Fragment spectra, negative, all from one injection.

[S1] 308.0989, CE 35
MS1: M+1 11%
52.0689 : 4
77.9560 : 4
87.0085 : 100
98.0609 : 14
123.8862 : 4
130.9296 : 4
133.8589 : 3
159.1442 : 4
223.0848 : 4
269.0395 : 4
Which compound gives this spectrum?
Tentatively N-acetylneuraminate, CC(=O)NC1C(O)CC(O)(C(=O)O)OC1C(O)C(O)CO or a related isomer (C11H19NO9, [M-H]-). Likely class: Organooxygen compounds. (p = 0.69). Retention time: 3.9 min.
Possible structures for C11H19NO9 [M-H]- (probability): N-acetylneuraminate, CC(=O)NC1C(O)CC(O)(C(=O)O)OC1C(O)C(O)CO: 0.36; Aceneuramic acid, CC(=O)NC(C(O)CC(=O)C(=O)O)C(O)C(O)C(O)CO: 0.15; not listed: 0.49
Assigned peaks: 98.0609 C5H8NO-; 87.0085 C3H3O3-

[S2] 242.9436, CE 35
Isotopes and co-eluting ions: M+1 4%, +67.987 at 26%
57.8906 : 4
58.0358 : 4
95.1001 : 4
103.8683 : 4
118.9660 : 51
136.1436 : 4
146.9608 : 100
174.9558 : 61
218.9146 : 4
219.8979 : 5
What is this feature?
Likely inorganic or metal-containing ion. (p = 0.80). Retention time: 3.9 min.

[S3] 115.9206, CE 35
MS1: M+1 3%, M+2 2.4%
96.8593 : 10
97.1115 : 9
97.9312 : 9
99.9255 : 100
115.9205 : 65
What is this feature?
Likely inorganic or metal-containing ion. (p = 0.65). Retention time: 3.8 min.

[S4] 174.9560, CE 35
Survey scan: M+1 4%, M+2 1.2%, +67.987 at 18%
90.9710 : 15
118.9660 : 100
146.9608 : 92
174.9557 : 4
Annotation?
Probably not a sample metabolite as such: calcium adduct ion, CaC3H3O6-. (p = 0.89). Retention time: 3.8 min.

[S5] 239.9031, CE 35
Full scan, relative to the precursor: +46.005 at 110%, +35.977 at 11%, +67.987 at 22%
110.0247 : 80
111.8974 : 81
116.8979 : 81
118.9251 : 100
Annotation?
Likely inorganic or metal-containing ion. (p = 0.65). Retention time: 3.9 min.

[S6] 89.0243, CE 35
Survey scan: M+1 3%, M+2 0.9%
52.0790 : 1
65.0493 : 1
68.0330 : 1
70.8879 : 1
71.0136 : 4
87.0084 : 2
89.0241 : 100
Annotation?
Likely Lactic acid, CC(O)C(=O)O (C3H6O3, [M-H]-). Retention time: 3.8 min.

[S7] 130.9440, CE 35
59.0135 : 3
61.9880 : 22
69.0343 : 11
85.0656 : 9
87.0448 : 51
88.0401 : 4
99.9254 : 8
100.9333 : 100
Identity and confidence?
Likely inorganic or metal-containing ion. A better scan would help confirm this. (p = 0.78) The spectrum may be mixed. Retention time: 3.9 min.

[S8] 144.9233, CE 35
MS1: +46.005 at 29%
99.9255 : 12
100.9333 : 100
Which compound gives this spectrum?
Likely inorganic or metal-containing ion. (p = 0.80). Retention time: 3.9 min.

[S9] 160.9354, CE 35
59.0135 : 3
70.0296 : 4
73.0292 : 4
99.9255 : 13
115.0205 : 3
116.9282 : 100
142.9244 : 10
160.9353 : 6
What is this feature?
Probably not a sample metabolite as such: iron adduct ion, FeCH3N3OS-. (p = 0.95). Retention time: 3.9 min.

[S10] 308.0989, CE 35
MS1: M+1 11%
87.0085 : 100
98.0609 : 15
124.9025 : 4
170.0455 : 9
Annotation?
[M-H]- of C11H19NO9; best candidate, uncertain: N-acetylneuraminate, CC(=O)NC1C(O)CC(O)(C(=O)O)OC1C(O)C(O)CO. Likely class: Organooxygen compounds. (p = 0.53). Retention time: 3.8 min.
Possible structures for C11H19NO9 [M-H]- (probability): N-acetylneuraminate, CC(=O)NC1C(O)CC(O)(C(=O)O)OC1C(O)C(O)CO: 0.53; Aceneuramic acid, CC(=O)NC(C(O)CC(=O)C(=O)O)C(O)C(O)C(O)CO: 0.08; not listed: 0.39
Assigned peaks: 170.0455 C7H8NO4- (loss of C4H10O5); 98.0609 C5H8NO-; 87.0085 C3H3O3-

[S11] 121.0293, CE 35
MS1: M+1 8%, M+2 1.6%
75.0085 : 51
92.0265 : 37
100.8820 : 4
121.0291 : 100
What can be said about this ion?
Tentative composition C7H5O2-. Retention time: 3.8 min.

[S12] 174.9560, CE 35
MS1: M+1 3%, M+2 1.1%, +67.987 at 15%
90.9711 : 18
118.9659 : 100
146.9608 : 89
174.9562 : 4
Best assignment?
Probably not a sample metabolite as such: calcium adduct ion, CaC3H3O6-. (p = 0.89). Retention time: 3.9 min.

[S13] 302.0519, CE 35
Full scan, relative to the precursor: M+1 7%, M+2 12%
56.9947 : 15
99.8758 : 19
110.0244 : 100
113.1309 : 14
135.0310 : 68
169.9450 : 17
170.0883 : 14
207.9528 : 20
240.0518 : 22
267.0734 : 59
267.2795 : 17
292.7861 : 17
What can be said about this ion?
Tentative composition C11H12NO9-. A better scan would help confirm this. Some main peaks are unassigned, so the spectrum may be mixed. Retention time: 3.9 min.

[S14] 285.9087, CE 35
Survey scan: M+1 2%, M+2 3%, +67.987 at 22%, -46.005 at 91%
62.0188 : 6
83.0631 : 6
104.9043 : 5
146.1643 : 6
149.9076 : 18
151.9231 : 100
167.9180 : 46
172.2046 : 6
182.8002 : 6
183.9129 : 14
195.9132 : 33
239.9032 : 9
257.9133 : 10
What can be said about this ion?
Likely inorganic or metal-containing ion. (p = 0.80). Retention time: 3.9 min.

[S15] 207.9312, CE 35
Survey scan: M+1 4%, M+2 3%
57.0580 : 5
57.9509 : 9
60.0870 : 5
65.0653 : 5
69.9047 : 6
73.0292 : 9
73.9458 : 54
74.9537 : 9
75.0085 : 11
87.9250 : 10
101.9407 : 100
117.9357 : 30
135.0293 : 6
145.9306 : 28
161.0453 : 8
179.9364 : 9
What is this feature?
Likely inorganic or metal-containing ion. (p = 0.80). Retention time: 4.0 min.

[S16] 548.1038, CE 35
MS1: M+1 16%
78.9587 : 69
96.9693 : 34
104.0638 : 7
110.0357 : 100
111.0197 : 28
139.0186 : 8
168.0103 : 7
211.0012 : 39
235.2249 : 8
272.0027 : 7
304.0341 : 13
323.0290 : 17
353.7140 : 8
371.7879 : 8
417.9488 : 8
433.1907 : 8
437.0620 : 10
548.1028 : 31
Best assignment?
Tentatively Nc1ccn(C2OC(CO)C(OP(=O)(O)OCC3OC(n4ccc(=O)[nH]c4=O)C(O)C3O)C2O)c(=O)n1 or a related isomer (C18H24N5O13P, [M-H]-). Likely class: Pyrimidine nucleotides. (p = 0.52). Retention time: 3.9 min.
Possible structures for C18H24N5O13P [M-H]- (probability): Nc1ccn(C2OC(CO)C(OP(=O)(O)OCC3OC(n4ccc(=O)[nH]c4=O)C(O)C3O)C2O)c(=O)n1: 0.41; Nc1ccn(C2OC(COP(=O)(O)OC3C(CO)OC(n4ccc(=O)[nH]c4=O)C3O)C(O)C2O)c(=O)n1: 0.28; not listed: 0.31
Assigned peaks: 548.1028 C18H23N5O13P- (precursor); 304.0341 C9H11N3O7P-; 111.0197 C4H3N2O2-; 110.0357 C4H4N3O-; 96.9693 H2O4P-; 78.9587 O3P-

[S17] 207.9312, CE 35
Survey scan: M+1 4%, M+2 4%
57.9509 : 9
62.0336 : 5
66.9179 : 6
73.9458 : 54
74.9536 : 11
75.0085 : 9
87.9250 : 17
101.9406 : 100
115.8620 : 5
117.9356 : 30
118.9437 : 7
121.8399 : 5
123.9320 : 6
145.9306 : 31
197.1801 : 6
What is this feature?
Likely inorganic or metal-containing ion. (p = 0.80). Retention time: 3.9 min.

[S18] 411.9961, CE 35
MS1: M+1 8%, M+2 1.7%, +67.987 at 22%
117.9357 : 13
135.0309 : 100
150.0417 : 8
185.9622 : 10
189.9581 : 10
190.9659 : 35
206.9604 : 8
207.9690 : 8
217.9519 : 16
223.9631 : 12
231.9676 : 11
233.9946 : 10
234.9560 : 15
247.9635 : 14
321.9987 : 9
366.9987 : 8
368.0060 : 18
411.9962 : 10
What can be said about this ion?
Losses from the precursor: CO2 to 368.0060. Retention time: 3.9 min.

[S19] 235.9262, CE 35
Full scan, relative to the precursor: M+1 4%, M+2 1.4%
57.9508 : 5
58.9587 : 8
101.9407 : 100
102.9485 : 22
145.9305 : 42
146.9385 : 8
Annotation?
Likely inorganic or metal-containing ion. (p = 0.80). Retention time: 3.9 min.

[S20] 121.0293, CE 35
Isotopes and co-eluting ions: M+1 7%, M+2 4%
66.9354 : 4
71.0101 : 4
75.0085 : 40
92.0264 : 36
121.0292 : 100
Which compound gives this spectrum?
The ion is C7H5O2-. A better scan would help confirm this. Retention time: 3.9 min.

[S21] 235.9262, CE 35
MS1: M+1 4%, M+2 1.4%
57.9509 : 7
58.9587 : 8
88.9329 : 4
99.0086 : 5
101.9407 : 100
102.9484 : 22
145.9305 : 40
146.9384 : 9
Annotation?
Likely inorganic or metal-containing ion. (p = 0.80). Retention time: 4.0 min.

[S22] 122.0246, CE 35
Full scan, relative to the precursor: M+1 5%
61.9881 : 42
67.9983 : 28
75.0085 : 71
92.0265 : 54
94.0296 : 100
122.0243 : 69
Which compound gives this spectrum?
Tentative composition C6H4NO2-. Retention time: 3.8 min.

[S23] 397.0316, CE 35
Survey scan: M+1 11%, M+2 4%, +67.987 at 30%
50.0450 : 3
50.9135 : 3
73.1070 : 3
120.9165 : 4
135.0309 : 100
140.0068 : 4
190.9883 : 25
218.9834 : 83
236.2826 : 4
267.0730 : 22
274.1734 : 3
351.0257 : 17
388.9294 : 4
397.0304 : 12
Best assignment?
Losses from the precursor: CH2O2 to 351.0257. Retention time: 3.9 min.

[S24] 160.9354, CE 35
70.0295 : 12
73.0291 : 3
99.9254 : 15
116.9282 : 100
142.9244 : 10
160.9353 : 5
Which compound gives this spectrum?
Likely inorganic or metal-containing ion. (p = 0.80). Retention time: 4.0 min.

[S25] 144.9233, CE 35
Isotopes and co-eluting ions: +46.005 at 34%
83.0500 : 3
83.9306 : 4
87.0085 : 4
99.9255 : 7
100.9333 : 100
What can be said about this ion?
Likely inorganic or metal-containing ion. (p = 0.80). Retention time: 3.8 min.

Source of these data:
Source: Homo sapiens
Acquired on: Thermo Fusion Tribrid Orbitrap
Material: colon biopsy
Treatment: none (non-IBD control)
Clinical group: non-IBD control
Sample: factor: Control; sample source: Biopsy; chromatography: Reversed phase; ACQUITY UPLC CSH C18 (100 x 1 mm, 1.7 um)
Dataset: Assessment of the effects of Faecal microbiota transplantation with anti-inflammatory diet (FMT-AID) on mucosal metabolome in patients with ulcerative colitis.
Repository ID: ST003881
